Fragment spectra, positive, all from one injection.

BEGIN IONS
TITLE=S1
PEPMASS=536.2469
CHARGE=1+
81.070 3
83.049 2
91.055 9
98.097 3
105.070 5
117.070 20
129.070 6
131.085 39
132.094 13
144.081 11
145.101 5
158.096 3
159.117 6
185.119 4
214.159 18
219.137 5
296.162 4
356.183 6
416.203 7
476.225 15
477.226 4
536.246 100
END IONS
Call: Low-mass fragments fit 159.117 C12H15+, 158.096 C11H12N+, 145.101 C11H13+, 144.081 C10H10N+, 131.085 C10H11+, 129.070 C10H9+, 117.070 C9H9+, 105.070 C8H9+, 98.097 C6H12N+, 91.055 C7H7+, 83.049 C5H7O+, 81.070 C6H9+. Commonly read as 91.055 (benzyl or tropylium), though other structures fit. tR 2.8 min.

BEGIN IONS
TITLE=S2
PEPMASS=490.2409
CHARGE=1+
57.070 4 C4H9+
62.061 9 C2H8NO+
67.055 5 C5H7+
81.070 7 C6H9+
86.097 6 C5H12N+
95.086 9 C7H11+
97.065 5 C6H9O+
105.034 4 C7H5O+
105.070 10 C8H9+
109.065 6 C7H9O+
126.022 9
131.085 4 C10H11+
169.026 4 C9H6NaO2+
184.073 6 C10H11NNaO+
188.143 5 C13H18N+
246.185 6
310.177 10 C18H25NNaO2+
310.309 5
370.198 17
430.219 51 C22H33NNaO6+
431.222 9
490.240 100 C24H37NNaO8+ precursor
END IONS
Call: Ion formula probably C24H37NNaO8+. Confidence 0.81. tR 2.8 min.

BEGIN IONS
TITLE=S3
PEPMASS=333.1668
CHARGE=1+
56.050 17
57.071 32 C4H9+
58.066 13
69.070 8 C5H9+
71.086 22 C5H11+
74.061 16
81.070 10 C6H9+
85.101 13 C6H13+
88.076 21
89.060 11
91.055 9 C7H7+
93.070 10 C7H9+
95.086 17 C7H11+
107.086 9 C8H11+
109.101 12 C8H13+
122.081 23
135.080 10 C9H11O+
201.163 23 C15H21+
269.189 8
284.294 8
331.236 16
333.167 100 C17H26NaO5+ precursor
END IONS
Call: Ion formula probably C17H26NaO5+. Confidence 0.65. tR 2.8 min.

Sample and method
Acquired on: Q Exactive Plus
This injection: method: C8 column, positive mode, Q Exactive Plus; run type: blank
Dataset: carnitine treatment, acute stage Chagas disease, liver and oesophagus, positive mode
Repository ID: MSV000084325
